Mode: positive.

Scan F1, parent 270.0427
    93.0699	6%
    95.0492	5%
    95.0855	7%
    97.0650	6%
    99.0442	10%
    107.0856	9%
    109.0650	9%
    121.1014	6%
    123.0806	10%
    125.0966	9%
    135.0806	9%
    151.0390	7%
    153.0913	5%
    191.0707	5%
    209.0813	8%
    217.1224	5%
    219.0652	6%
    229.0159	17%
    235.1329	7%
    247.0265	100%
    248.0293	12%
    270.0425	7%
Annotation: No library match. No confident formula. By mass alone: 135.0806 C9H11O+, 123.0806 C8H11O+, 109.0650 C7H9O+, 107.0856 C8H11+, 99.0442 C5H7O2+. Elutes at 2.7 min.

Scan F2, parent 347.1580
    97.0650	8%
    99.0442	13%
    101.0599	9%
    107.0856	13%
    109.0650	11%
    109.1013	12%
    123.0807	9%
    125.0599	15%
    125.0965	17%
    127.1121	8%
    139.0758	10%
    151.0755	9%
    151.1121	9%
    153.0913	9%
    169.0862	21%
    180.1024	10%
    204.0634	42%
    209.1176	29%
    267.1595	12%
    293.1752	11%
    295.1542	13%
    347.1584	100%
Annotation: Best ion formula, uncertain: C16H24N2NaO5+. Another ion of the same compound would help confirm this. Estimated probability 0.56. Elutes at 2.7 min.

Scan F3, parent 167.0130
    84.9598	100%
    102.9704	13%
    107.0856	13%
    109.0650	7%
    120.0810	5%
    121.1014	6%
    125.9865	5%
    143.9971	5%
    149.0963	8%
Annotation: Likely inorganic or metal-containing ion. This scan alone may not settle the call. Estimated probability 0.78. Elutes at 2.7 min.

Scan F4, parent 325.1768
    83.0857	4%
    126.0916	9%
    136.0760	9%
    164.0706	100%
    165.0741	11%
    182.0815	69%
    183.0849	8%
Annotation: Best ion formula, uncertain: C16H25N2O5+. This scan alone may not settle the call. Estimated probability 0.65. Elutes at 2.7 min.

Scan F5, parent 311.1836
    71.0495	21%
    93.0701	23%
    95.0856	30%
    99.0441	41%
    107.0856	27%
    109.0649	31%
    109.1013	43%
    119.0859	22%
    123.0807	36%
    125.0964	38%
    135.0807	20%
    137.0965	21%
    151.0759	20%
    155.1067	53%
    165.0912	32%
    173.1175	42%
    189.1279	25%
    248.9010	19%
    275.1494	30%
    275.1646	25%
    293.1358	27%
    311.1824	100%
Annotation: Best ion formula, uncertain: C15H28NaO5+. Another ion of the same compound would help confirm this. Estimated probability 0.57. Elutes at 2.8 min.

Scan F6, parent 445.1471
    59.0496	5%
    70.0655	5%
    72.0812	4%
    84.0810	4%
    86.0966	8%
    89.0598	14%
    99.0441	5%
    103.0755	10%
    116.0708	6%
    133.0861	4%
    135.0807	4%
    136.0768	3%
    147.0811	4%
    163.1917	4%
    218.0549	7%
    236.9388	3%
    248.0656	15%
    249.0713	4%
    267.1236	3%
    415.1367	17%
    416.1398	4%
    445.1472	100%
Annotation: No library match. No confident formula. Losses from the precursor: CH2O to 415.1367. By mass alone: 116.0708 C5H10NO2+, 103.0755 C5H11O2+, 89.0598 C4H9O2+, 86.0966 C5H12N+, 70.0655 C4H8N+. Possible markers: 89.0598 (polyethylene glycol unit), 86.0966 (leucine or isoleucine immonium), 70.0655 (proline immonium). Elutes at 2.8 min.

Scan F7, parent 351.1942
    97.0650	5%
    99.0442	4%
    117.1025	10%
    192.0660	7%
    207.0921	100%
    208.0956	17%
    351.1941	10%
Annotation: Likely formula C19H22N6O ([M+H]+, ion C19H23N6O+). Estimated probability 0.77. Elutes at 2.8 min.
Candidates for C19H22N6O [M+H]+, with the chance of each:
  CC(C)C(NCc1ccc(-c2ccccc2-c2nn[nH]n2)cc1)C(N)=O (in silico), p=0.17
  not listed, p=0.83

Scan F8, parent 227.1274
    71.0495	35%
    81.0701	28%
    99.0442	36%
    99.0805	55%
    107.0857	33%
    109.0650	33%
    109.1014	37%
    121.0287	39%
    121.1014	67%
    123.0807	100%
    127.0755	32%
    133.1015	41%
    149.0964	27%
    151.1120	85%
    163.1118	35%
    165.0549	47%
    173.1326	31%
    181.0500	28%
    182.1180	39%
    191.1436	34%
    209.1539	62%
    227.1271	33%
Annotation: Likely formula C12H18O4 ([M+H]+, ion C12H19O4+). This scan alone may not settle the call. Estimated probability 0.83. Elutes at 2.8 min.

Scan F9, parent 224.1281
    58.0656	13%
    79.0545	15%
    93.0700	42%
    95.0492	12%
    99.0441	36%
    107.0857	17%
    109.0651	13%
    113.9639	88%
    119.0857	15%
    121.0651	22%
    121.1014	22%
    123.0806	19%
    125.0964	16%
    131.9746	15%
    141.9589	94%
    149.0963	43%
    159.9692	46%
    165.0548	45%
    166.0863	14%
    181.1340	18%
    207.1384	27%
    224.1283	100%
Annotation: The ion is C12H18NO3+. Estimated probability 0.98. Elutes at 2.8 min.

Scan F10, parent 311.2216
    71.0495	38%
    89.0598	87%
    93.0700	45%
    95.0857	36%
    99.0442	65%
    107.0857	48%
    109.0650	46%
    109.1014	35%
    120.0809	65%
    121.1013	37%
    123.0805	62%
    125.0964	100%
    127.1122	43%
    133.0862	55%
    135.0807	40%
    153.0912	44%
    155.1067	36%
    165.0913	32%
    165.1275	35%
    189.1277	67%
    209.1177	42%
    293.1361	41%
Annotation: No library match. Ranked ion formulas (unconfirmed): C18H31O4+ (score 0.54, explains 84%). By mass alone: 125.0964 C8H13O+, 123.0805 C8H11O+, 99.0442 C5H7O2+, 89.0598 C4H9O2+. Possible markers: 89.0598 (polyethylene glycol unit). Elutes at 2.8 min.

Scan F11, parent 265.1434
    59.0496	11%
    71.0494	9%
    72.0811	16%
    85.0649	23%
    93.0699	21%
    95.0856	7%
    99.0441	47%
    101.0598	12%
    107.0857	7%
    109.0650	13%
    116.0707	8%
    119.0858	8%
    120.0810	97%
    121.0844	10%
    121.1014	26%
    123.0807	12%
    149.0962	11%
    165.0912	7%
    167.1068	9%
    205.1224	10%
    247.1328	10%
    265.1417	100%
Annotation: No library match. No confident formula. Losses from the precursor: H2O to 247.1328, C2H4O2 to 205.1224. By mass alone: 121.1014 C9H13+, 120.0810 C8H10N+, 99.0441 C5H7O2+, 93.0699 C7H9+, 85.0649 C5H9O+. Possible markers: 120.0810 (phenylalanine immonium). Elutes at 2.8 min.

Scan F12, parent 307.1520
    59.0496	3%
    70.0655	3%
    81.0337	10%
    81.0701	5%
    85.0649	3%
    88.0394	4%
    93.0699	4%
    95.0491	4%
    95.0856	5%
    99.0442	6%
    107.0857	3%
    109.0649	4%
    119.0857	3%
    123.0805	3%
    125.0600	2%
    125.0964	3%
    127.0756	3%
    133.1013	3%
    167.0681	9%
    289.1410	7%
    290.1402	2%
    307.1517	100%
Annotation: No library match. No confident formula. Losses from the precursor: H2O to 289.1410. By mass alone: 99.0442 C5H7O2+, 95.0856 C7H11+, 88.0394 C3H6NO2+, 81.0701 C6H9+, 81.0337 C5H5O+. Elutes at 2.8 min.

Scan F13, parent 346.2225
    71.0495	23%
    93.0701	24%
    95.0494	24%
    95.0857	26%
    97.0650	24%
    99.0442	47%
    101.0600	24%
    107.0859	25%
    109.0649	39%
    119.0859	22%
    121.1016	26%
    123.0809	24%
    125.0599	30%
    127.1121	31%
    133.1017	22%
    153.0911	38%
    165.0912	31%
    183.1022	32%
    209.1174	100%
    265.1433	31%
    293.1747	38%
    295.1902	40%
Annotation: Likely formula C17H28O6 ([M+NH4]+, ion C17H32NO6+). This scan alone may not settle the call. Estimated probability 0.72. Elutes at 2.8 min.

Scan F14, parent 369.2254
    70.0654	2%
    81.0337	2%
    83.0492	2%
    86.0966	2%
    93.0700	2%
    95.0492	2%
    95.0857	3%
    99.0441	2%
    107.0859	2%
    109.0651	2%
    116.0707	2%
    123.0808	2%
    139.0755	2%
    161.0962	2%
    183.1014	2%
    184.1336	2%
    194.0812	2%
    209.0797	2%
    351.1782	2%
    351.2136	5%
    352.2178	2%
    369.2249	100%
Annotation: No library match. No confident formula. By mass alone: 123.0808 C8H11O+, 116.0707 C5H10NO2+, 95.0857 C7H11+, 95.0492 C6H7O+, 93.0700 C7H9+. Elutes at 2.8 min.

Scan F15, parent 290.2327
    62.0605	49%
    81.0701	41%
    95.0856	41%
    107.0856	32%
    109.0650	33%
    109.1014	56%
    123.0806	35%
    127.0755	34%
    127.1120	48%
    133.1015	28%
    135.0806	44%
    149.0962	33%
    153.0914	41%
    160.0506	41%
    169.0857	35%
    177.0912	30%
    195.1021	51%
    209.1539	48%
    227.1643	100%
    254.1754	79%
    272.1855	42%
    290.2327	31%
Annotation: Best ion formula, uncertain: C15H32NO4+. This scan alone may not settle the call. Estimated probability 0.79. Elutes at 2.8 min.

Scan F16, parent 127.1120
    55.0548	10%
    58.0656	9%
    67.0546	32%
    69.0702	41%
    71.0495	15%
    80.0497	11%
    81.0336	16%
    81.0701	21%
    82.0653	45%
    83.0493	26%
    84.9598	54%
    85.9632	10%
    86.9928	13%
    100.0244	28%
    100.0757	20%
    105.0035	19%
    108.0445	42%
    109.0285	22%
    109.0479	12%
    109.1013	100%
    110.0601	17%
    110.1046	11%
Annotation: Likely formula C8H14O ([M+H]+, ion C8H15O+). Elutes at 2.9 min.

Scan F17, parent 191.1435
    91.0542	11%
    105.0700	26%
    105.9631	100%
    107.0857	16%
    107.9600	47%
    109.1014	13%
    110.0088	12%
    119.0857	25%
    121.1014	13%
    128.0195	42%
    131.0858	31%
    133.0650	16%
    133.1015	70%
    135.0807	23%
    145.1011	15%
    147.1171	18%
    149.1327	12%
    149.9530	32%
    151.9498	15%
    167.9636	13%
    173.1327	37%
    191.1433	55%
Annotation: The ion is C13H19O+. Estimated probability 0.98. Elutes at 2.9 min.

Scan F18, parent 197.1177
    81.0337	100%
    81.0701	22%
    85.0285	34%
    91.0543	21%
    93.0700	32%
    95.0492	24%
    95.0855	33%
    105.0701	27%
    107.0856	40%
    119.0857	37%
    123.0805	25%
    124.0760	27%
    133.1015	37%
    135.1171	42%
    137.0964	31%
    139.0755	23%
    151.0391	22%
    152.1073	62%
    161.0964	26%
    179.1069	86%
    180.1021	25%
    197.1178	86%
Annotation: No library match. No confident formula. Losses from the precursor: H2O to 179.1069, 2 H2O to 161.0964, C2H4O2 to 137.0964, CH2O2 + H2O to 133.1015. By mass alone: 152.1073 C9H14NO+, 135.1171 C10H15+, 119.0857 C9H11+, 107.0856 C8H11+, 81.0337 C5H5O+. Elutes at 2.9 min.

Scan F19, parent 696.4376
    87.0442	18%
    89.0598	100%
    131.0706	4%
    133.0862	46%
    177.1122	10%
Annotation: [M+NH4]+ of C30H62O16, probably HO-PEG15-OH, OCCOCCOCCOCCOCCOCCOCCOCCOCCOCCOCCOCCOCCOCCOCCO. Class: Organooxygen compounds. Estimated probability 0.88. Elutes at 2.9 min.
Candidates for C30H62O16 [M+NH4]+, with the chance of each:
  HO-PEG15-OH, OCCOCCOCCOCCOCCOCCOCCOCCOCCOCCOCCOCCOCCOCCOCCO, p=0.88
  not listed, p=0.12

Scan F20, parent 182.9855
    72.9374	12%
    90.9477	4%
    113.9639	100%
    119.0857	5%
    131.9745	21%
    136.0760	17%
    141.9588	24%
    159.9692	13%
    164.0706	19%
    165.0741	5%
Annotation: Likely inorganic or metal-containing ion. Estimated probability 0.80. Elutes at 2.9 min.

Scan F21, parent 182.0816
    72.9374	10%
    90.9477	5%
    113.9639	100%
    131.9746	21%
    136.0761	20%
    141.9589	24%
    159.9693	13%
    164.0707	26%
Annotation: Best ion formula, uncertain: C9H12NO3+. Much of the strong signal is not assigned to this ion. Elutes at 2.9 min.

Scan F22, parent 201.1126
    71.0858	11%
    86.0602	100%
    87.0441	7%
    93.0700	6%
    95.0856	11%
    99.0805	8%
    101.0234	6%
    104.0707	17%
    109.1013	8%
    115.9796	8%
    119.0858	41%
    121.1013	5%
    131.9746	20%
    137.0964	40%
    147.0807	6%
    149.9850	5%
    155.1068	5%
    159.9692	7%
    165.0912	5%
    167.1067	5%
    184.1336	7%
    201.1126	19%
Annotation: Likely formula C10H16O4 ([M+H]+, ion C10H17O4+). Much of the strong signal is not assigned to this ion. Elutes at 2.9 min.

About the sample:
Source: Homo sapiens
Instrument: Q Exactive
Study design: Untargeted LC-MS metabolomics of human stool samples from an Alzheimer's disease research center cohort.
Material: stool
Title: U19 Stanford ADRC Samples
Repository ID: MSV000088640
